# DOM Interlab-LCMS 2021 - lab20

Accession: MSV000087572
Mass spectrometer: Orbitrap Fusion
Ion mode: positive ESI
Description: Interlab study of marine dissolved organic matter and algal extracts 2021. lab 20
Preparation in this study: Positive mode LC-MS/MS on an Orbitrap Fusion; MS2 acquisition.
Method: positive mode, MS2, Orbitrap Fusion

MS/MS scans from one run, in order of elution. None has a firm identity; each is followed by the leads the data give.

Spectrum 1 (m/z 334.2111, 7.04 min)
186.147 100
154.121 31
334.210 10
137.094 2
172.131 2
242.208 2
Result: Fragments with one fitting formula: 154.121 C9H16NO+. Tentative formulas, best first: C16H33NO4P+ 0.19. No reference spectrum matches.

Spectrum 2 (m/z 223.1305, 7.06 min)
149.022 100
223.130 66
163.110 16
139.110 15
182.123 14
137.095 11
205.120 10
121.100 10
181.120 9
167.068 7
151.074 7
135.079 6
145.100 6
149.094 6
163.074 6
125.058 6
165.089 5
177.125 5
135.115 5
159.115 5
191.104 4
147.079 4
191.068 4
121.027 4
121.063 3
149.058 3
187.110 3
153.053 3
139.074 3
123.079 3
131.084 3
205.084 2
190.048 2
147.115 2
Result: Tentative composition C13H19O3+. This ion alone may not settle the call.

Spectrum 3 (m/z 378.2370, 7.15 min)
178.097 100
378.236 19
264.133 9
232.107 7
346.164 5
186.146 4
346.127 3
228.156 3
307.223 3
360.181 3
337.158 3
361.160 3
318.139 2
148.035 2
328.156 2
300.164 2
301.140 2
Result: Tentative formulas, best first: C18H37NO5P+ 0.87. The first would be C18H36NO5P as [M+H]+. Assuming C18H37NO5P+: assigned ions: 264.133 C11H23NO4P+, 232.107 C10H19NO3P+, 186.146 C10H20NO2+. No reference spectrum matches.

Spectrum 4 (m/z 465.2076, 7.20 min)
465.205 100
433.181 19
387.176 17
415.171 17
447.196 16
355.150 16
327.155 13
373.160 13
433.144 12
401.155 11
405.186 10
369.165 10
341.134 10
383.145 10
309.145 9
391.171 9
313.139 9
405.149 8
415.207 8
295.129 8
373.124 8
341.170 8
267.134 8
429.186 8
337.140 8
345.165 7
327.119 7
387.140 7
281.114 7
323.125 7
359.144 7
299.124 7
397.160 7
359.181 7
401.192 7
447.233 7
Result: C24H33O9+; most likely C24H32O9 as [M+H]+. No structure assigned.
Assigned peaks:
267.134 C18H19O2+
299.124 C18H19O4+
313.139 C19H21O4+
327.155 C20H23O4+
337.140 C21H21O4+
341.170 C21H25O4+
345.165 C20H25O5+
355.150 C21H23O5+
359.144 C20H23O6+
359.181 C21H27O5+
369.165 C22H25O5+ (loss of C2H8O4)
373.160 C21H25O6+ (loss of C3H8O3)
383.145 C22H23O6+ (loss of C2H10O3)
387.140 C21H23O7+ (loss of C3H10O2)
387.176 C22H27O6+ (loss of C2H6O3)
391.171 C21H27O7+ (loss of C3H6O2)
397.160 C23H25O6+ (loss of CH8O3)
401.155 C22H25O7+ (loss of C2H8O2)
401.192 C23H29O6+ (loss of CH2O2 + H2O)
405.149 C21H25O8+ (loss of C3H8O)
405.186 C22H29O7+ (loss of C2H4O2)
415.171 C23H27O7+ (loss of CH6O2)
429.186 C24H29O7+ (loss of 2 H2O)
433.181 C23H29O8+ (loss of CH4O)
447.196 C24H31O8+ (loss of H2O)
465.205 C24H33O9+ precursor

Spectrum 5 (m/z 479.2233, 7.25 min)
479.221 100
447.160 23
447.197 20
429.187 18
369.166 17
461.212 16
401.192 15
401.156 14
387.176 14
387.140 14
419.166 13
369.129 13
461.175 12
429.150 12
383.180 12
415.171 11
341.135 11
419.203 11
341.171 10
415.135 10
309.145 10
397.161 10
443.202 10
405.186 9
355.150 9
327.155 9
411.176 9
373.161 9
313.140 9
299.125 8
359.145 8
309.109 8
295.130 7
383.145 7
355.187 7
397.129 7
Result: C25H35O9+; most likely C25H34O9 as [M+H]+. No structure assigned.
Assigned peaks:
299.125 C18H19O4+
313.140 C19H21O4+
327.155 C20H23O4+
341.171 C21H25O4+
355.187 C22H27O4+
359.145 C20H23O6+
369.166 C22H25O5+
373.161 C21H25O6+
383.145 C22H23O6+ (loss of C3H12O3)
383.180 C23H27O5+ (loss of C2H8O4)
387.176 C22H27O6+ (loss of C3H8O3)
397.161 C23H25O6+ (loss of C2H10O3)
401.156 C22H25O7+ (loss of C3H10O2)
401.192 C23H29O6+ (loss of C2H6O3)
405.186 C22H29O7+ (loss of C3H6O2)
411.176 C24H27O6+ (loss of CH8O3)
415.171 C23H27O7+ (loss of C2H8O2)
419.166 C22H27O8+ (loss of C3H8O)
419.203 C23H31O7+ (loss of C2H4O2)
429.187 C24H29O7+ (loss of CH6O2)
443.202 C25H31O7+ (loss of 2 H2O)
447.197 C24H31O8+ (loss of CH4O)
461.212 C25H33O8+ (loss of H2O)
479.221 C25H35O9+ precursor

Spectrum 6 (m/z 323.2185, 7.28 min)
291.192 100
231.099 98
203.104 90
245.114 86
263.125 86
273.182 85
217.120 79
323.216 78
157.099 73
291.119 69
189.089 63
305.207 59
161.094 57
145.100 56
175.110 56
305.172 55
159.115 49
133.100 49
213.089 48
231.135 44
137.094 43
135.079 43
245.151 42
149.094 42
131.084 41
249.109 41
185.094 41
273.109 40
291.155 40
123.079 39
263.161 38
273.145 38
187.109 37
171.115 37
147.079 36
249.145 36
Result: Tentative composition C19H31O4+.
Assigned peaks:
123.079 C8H11O+
131.084 C10H11+
133.100 C10H13+
135.079 C9H11O+
137.094 C9H13O+
145.100 C11H13+
147.079 C10H11O+
149.094 C10H13O+
157.099 C12H13+
159.115 C12H15+
161.094 C11H13O+
171.115 C13H15+
175.110 C12H15O+
245.151 C16H21O2+ (loss of C3H10O2)
249.145 C15H21O3+ (loss of C4H10O)
263.161 C16H23O3+ (loss of C3H8O)
273.182 C18H25O2+ (loss of CH6O2)
291.192 C18H27O3+ (loss of CH4O)
305.207 C19H29O3+ (loss of H2O)
323.216 C19H31O4+ precursor

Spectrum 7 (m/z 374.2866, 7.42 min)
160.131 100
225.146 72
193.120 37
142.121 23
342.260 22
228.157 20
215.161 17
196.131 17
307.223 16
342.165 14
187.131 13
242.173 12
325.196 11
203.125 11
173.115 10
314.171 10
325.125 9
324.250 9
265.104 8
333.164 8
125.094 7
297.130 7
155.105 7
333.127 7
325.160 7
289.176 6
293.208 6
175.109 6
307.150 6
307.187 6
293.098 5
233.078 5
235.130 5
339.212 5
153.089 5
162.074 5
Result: Tentative composition C20H40NO5+.
Assigned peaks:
125.094 C8H13O+
142.121 C8H16NO+
153.089 C9H13O2+
155.105 C9H15O2+
160.131 C8H18NO2+
162.074 C6H12NO4+
173.115 C9H17O3+
175.109 C12H15O+
187.131 C10H19O3+
193.120 C12H17O2+
196.131 C11H18NO2+
203.125 C10H19O4+
215.161 C12H23O3+
228.157 C12H22NO3+
242.173 C13H24NO3+
293.208 C18H29O3+ (loss of C2H11NO2)
307.223 C19H31O3+ (loss of CH9NO2)
324.250 C19H34NO3+ (loss of CH6O2)
342.260 C19H36NO4+ (loss of CH4O)

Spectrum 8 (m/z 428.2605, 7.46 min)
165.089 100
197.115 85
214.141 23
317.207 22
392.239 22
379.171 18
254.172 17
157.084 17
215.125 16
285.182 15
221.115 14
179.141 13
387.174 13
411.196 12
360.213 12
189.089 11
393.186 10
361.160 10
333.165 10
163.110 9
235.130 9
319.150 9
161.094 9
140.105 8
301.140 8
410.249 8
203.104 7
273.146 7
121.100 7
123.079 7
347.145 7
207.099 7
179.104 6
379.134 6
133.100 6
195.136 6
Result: C22H38NO7+; most likely C22H37NO7 as [M+H]+. No structure assigned.
Assigned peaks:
121.100 C9H13+
123.079 C8H11O+
133.100 C10H13+
140.105 C8H14NO+
157.084 C8H13O3+
161.094 C11H13O+
163.110 C11H15O+
165.089 C10H13O2+
179.104 C11H15O2+
179.141 C12H19O+
189.089 C12H13O2+
195.136 C12H19O2+
197.115 C11H17O3+
203.104 C13H15O2+
207.099 C12H15O3+
214.141 C11H20NO3+
215.125 C11H19O4+
221.115 C13H17O3+
235.130 C14H19O3+
254.172 C14H24NO3+
285.182 C19H25O2+
317.207 C20H29O3+
333.165 C19H25O5+ (loss of C3H13NO2)
360.213 C21H30NO4+ (loss of CH8O3)
392.239 C22H34NO5+ (loss of 2 H2O)
410.249 C22H36NO6+ (loss of H2O)

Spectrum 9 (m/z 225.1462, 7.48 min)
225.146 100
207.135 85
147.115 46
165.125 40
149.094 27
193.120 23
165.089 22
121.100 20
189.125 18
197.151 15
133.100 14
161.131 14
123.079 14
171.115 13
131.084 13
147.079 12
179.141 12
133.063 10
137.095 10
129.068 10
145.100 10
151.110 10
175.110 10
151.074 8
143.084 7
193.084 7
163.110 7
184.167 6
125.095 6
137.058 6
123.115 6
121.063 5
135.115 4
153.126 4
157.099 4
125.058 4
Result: Composition C13H21O3+; not identified further. This scan alone may not settle the call.
Assigned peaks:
121.063 C8H9O+
121.100 C9H13+
123.079 C8H11O+
123.115 C9H15+
125.058 C7H9O2+
125.095 C8H13O+
129.068 C10H9+ (loss of C3H12O3)
131.084 C10H11+ (loss of C3H10O3)
133.100 C10H13+ (loss of C3H8O3)
135.115 C10H15+ (loss of C3H6O3)
137.058 C8H9O2+ (loss of C5H12O)
137.095 C9H13O+ (loss of C4H8O2)
143.084 C11H11+ (loss of C2H10O3)
145.100 C11H13+ (loss of C2H8O3)
147.079 C10H11O+ (loss of C3H10O2)
147.115 C11H15+ (loss of C2H6O3)
149.094 C10H13O+ (loss of C3H8O2)
151.074 C9H11O2+ (loss of C4H10O)
151.110 C10H15O+ (loss of C3H6O2)
153.126 C10H17O+ (loss of C3H4O2)
157.099 C12H13+ (loss of CH8O3)
161.131 C12H17+ (loss of CH2O2 + H2O)
163.110 C11H15O+ (loss of C2H6O2)
165.089 C10H13O2+ (loss of C3H8O)
165.125 C11H17O+ (loss of C2H4O2)
171.115 C13H15+ (loss of 3 H2O)
175.110 C12H15O+ (loss of CH6O2)
179.141 C12H19O+ (loss of CH2O2)
189.125 C13H17O+ (loss of 2 H2O)
193.120 C12H17O2+ (loss of CH4O)
197.151 C12H21O2+ (loss of CO)
207.135 C13H19O2+ (loss of H2O)
225.146 C13H21O3+ precursor

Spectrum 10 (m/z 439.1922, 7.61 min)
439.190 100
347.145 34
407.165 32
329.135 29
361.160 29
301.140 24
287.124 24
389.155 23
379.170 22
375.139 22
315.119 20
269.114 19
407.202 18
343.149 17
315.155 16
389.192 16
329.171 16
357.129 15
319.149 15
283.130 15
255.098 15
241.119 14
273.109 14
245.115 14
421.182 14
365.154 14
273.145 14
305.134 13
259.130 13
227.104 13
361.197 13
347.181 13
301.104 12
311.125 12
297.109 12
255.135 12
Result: C22H31O9+; most likely C22H30O9 as [M+H]+. No structure assigned.
Assigned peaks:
227.104 C15H15O2+
241.119 C16H17O2+
245.115 C15H17O3+
255.135 C17H19O2+
259.130 C16H19O3+
273.109 C16H17O4+
273.145 C17H21O3+
287.124 C17H19O4+
301.140 C18H21O4+
305.134 C17H21O5+
311.125 C19H19O4+
315.155 C19H23O4+
319.149 C18H23O5+
329.135 C19H21O5+
329.171 C20H25O4+
343.149 C20H23O5+ (loss of C2H8O4)
347.145 C19H23O6+ (loss of C3H8O3)
347.181 C20H27O5+ (loss of C2H4O4)
357.129 C20H21O6+ (loss of C2H10O3)
361.160 C20H25O6+ (loss of C2H6O3)
361.197 C21H29O5+ (loss of CH2O4)
365.154 C19H25O7+ (loss of C3H6O2)
375.139 C20H23O7+ (loss of C2H8O2)
379.170 C20H27O7+ (loss of C2H4O2)
389.155 C21H25O7+ (loss of CH6O2)
407.165 C21H27O8+ (loss of CH4O)
421.182 C22H29O8+ (loss of H2O)
439.190 C22H31O9+ precursor

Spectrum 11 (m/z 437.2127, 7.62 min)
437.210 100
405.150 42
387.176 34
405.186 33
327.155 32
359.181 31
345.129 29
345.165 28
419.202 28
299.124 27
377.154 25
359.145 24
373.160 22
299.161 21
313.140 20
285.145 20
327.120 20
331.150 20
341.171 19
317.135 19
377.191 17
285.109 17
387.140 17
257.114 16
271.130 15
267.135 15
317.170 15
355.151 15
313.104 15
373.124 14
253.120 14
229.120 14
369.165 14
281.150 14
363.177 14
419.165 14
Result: Composition C23H33O8+; not identified further.
Assigned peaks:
229.120 C15H17O2+
257.114 C16H17O3+
271.130 C17H19O3+
285.145 C18H21O3+
299.161 C19H23O3+
317.135 C18H21O5+
317.170 C19H25O4+
327.155 C20H23O4+
331.150 C19H23O5+
341.171 C21H25O4+ (loss of C2H8O4)
345.165 C20H25O5+ (loss of C3H8O3)
355.151 C21H23O5+ (loss of C2H10O3)
359.145 C20H23O6+ (loss of C3H10O2)
359.181 C21H27O5+ (loss of C2H6O3)
363.177 C20H27O6+ (loss of C3H6O2)
369.165 C22H25O5+ (loss of CH8O3)
373.160 C21H25O6+ (loss of C2H8O2)
377.154 C20H25O7+ (loss of C3H8O)
377.191 C21H29O6+ (loss of C2H4O2)
387.176 C22H27O6+ (loss of CH6O2)
405.186 C22H29O7+ (loss of CH4O)
419.202 C23H31O7+ (loss of H2O)
437.210 C23H33O8+ precursor

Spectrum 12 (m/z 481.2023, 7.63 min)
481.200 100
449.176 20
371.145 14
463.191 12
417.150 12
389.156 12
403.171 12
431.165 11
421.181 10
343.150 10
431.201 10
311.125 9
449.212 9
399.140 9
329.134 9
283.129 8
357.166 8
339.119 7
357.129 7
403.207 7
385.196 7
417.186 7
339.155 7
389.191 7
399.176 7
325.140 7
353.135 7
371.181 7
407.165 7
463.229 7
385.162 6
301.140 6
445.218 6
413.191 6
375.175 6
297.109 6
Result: Tentative composition C24H33O10+. This ion alone may not settle the call.
Assigned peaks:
283.129 C18H19O3+
301.140 C18H21O4+
329.134 C19H21O5+
339.155 C21H23O4+
343.150 C20H23O5+
353.135 C21H21O5+
357.166 C21H25O5+
371.145 C21H23O6+
371.181 C22H27O5+
375.175 C21H27O6+
385.196 C23H29O5+ (loss of CH4O5)
389.156 C21H25O7+ (loss of C3H8O3)
389.191 C22H29O6+ (loss of C2H4O4)
399.140 C22H23O7+ (loss of C2H10O3)
399.176 C23H27O6+ (loss of CH6O4)
403.171 C22H27O7+ (loss of C2H6O3)
403.207 C23H31O6+ (loss of CH2O4)
407.165 C21H27O8+ (loss of C3H6O2)
417.150 C22H25O8+ (loss of C2H8O2)
417.186 C23H29O7+ (loss of CH2O2 + H2O)
421.181 C22H29O8+ (loss of C2H4O2)
431.165 C23H27O8+ (loss of CH6O2)
449.176 C23H29O9+ (loss of CH4O)
463.191 C24H31O9+ (loss of H2O)
481.200 C24H33O10+ precursor

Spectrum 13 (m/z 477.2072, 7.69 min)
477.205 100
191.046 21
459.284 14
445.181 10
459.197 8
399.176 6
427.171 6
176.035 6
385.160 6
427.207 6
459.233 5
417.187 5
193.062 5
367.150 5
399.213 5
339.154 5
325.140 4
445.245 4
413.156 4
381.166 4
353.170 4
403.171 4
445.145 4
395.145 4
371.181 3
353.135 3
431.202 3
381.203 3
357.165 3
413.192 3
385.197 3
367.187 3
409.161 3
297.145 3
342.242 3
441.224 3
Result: C25H33O9+; most likely C25H32O9 as [M+H]+. No structure assigned.
Assigned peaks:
193.062 C14H9O+
297.145 C19H21O3+
325.140 C20H21O4+
339.154 C21H23O4+
353.170 C22H25O4+
357.165 C21H25O5+
367.150 C22H23O5+
367.187 C23H27O4+
371.181 C22H27O5+
381.166 C23H25O5+ (loss of C2H8O4)
381.203 C24H29O4+ (loss of CH4O5)
385.160 C22H25O6+ (loss of C3H8O3)
385.197 C23H29O5+ (loss of C2H4O4)
395.145 C23H23O6+ (loss of C2H10O3)
399.176 C23H27O6+ (loss of C2H6O3)
399.213 C24H31O5+ (loss of CH2O4)
403.171 C22H27O7+ (loss of C3H6O2)
409.161 C24H25O6+ (loss of CH8O3)
413.156 C23H25O7+ (loss of C2H8O2)
413.192 C24H29O6+ (loss of CH2O2 + H2O)
417.187 C23H29O7+ (loss of C2H4O2)
427.171 C24H27O7+ (loss of CH6O2)
431.202 C24H31O7+ (loss of CH2O2)
445.181 C24H29O8+ (loss of CH4O)
459.197 C25H31O8+ (loss of H2O)
477.205 C25H33O9+ precursor

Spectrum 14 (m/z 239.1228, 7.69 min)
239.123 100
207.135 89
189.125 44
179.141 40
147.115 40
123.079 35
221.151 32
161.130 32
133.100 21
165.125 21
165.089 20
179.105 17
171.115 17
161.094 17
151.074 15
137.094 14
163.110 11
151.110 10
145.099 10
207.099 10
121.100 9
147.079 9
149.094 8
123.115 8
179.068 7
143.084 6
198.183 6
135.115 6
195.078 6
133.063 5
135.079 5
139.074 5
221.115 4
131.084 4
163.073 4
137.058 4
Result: Tentative composition C11H20NaO4+. The call may need more than this one scan.

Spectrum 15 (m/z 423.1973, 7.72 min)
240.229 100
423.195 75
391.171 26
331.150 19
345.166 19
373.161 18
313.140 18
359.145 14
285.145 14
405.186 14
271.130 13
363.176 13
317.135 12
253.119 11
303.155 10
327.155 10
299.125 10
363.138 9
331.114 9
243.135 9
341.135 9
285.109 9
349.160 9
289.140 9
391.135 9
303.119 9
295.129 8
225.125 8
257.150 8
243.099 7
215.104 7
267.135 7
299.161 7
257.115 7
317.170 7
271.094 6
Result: C22H31O8+; most likely C22H30O8 as [M+H]+. No structure assigned.
Assigned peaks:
215.104 C14H15O2+
225.125 C16H17O+
243.099 C15H15O3+
243.135 C16H19O2+
257.115 C16H17O3+
257.150 C17H21O2+
271.130 C17H19O3+
285.145 C18H21O3+
289.140 C17H21O4+
295.129 C19H19O3+
299.161 C19H23O3+
303.119 C17H19O5+
303.155 C18H23O4+
313.140 C19H21O4+
317.135 C18H21O5+
317.170 C19H25O4+
327.155 C20H23O4+ (loss of C2H8O4)
331.150 C19H23O5+ (loss of C3H8O3)
341.135 C20H21O5+ (loss of C2H10O3)
345.166 C20H25O5+ (loss of C2H6O3)
349.160 C19H25O6+ (loss of C3H6O2)
359.145 C20H23O6+ (loss of C2H8O2)
363.176 C20H27O6+ (loss of C2H4O2)
373.161 C21H25O6+ (loss of CH6O2)
391.171 C21H27O7+ (loss of CH4O)
405.186 C22H29O7+ (loss of H2O)
423.195 C22H31O8+ precursor
